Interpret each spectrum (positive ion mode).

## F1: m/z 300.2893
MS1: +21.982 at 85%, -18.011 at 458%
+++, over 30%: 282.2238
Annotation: Ion formula probably C18H38NO2+. Much of the strong signal is not assigned to this ion. Retention time: 89.6 min. Energy setting: 35.

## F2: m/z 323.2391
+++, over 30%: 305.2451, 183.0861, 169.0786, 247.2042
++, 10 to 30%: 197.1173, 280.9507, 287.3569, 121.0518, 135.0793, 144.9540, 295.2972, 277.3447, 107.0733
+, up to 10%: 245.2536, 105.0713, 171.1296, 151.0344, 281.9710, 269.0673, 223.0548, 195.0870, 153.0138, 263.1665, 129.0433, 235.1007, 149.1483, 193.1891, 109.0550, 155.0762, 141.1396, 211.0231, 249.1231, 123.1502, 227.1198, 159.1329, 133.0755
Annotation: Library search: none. Formula: undetermined. Retention time: 89.1 min. Energy setting: 35.

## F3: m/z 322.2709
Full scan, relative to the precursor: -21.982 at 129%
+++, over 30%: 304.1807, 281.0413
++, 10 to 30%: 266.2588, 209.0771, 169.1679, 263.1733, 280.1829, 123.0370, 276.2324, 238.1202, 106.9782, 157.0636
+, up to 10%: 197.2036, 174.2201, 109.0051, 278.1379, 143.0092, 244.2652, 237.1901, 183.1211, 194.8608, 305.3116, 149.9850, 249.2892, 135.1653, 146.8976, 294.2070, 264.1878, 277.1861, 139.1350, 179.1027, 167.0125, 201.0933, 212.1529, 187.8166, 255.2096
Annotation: Ion formula probably C18H37NNaO2+. This ion alone may not settle the call. Much of the strong signal is not assigned to this ion. Retention time: 89.5 min. Energy setting: 35.

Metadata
Instrument: LTQ-FT (Thermo Fisher Scientific)
Sample: a blank or control run
Study: LC-MS analysis of parsley
